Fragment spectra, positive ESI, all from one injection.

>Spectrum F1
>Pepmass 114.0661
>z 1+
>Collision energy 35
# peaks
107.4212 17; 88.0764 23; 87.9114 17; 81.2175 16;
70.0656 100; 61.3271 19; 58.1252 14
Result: Tentative composition C4H8N3O+. Much of the strong signal is not assigned to this ion. RT = 247 s

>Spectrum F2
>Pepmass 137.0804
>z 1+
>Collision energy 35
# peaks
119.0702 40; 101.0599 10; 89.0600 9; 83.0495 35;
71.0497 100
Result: [M+H]+ of C5H12O4, probably Pentaerythritol, OCC(CO)(CO)CO. (p = 0.73). RT = 250 s.
Peak formulas, by exact mass: 71.0497: C4H7O+ (loss of CH6O3); 83.0495: C5H7O+ (loss of 3 H2O); 89.0600: C4H9O2+ (loss of CH4O2); 101.0599: C5H9O2+ (loss of 2 H2O); 119.0702: C5H11O3+ (loss of H2O)
Candidates for C5H12O4 [M+H]+, with the chance of each: Pentaerythritol, OCC(CO)(CO)CO: 73%; 2-Methylerythritol, CC(O)(CO)C(O)CO: 4%; something else: 23%

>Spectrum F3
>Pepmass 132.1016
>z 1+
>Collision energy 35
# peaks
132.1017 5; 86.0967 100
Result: C6H14NO2+; most likely C6H13NO2 as [M+H]+. No structure assigned. (p = 0.75). RT = 253 s.
Peak formulas, by exact mass: 86.0967: C5H12N+ (loss of CH2O2); 132.1017: precursor
Candidates for C6H13NO2 [M+H]+, with the chance of each: Isoleucine, CCC(C)C(N)C(=O)O: 27%; Leucine, CC(C)CC(N)C(=O)O: 5%; something else: 68%

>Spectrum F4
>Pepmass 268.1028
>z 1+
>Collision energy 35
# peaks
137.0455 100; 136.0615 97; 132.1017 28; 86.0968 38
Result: [M+H]+ of C10H13N5O4, probably Adenosine, Nc1ncnc2c1ncn2C1OC(CO)C(O)C1O. Class: Purine nucleosides. (p = 0.77) The spectrum may be mixed. RT = 254 s.
Peak formulas, by exact mass: 136.0615: C5H6N5+ protonated adenine; 137.0455: C5H5N4O+
Candidates for C10H13N5O4 [M+H]+, with the chance of each: Adenosine, Nc1ncnc2c1ncn2C1OC(CO)C(O)C1O: 77%; something else: 23%

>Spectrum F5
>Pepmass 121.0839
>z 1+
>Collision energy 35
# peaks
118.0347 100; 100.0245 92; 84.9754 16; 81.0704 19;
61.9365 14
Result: Tentative composition C8H10N+. The selected precursor is its M+1 isotope peak. RT = 260 s

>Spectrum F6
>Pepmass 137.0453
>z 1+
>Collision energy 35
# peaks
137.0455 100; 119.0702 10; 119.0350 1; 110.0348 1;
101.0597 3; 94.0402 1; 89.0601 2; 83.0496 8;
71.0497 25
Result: Composition C5H5N4O+; not identified further. RT = 266 s

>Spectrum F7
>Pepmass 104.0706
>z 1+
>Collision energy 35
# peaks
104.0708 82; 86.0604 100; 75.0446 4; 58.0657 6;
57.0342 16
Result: Tentatively 3-aminoisobutanoic acid, CC(CN)C(=O)O or a related isomer (C4H9NO2, [M+H]+). (p = 0.70). RT = 266 s.
Peak formulas, by exact mass: 57.0342: C3H5O+ (loss of CH5NO); 58.0657: C3H8N+ (loss of CH2O2); 86.0604: C4H8NO+ (loss of H2O); 104.0708: precursor
Candidates for C4H9NO2 [M+H]+, with the chance of each: 3-aminoisobutanoic acid, CC(CN)C(=O)O: 40%; something else: 60%

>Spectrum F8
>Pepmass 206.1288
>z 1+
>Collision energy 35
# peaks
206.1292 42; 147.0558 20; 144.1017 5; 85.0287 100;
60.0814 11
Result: Tentative composition C9H18NO4+. The selected precursor is its M+2 isotope peak. (p = 0.88). RT = 269 s

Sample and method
Source: Mus musculus
Instrument: Thermo Q Exactive Orbitrap
Material: fetal brain
Treatment: 13C-glucose infusion of dam for 3 hours
Genotype: wild type dam
Health: normal pregnancy (euglycemic)
Time: embryonic day 12
Project: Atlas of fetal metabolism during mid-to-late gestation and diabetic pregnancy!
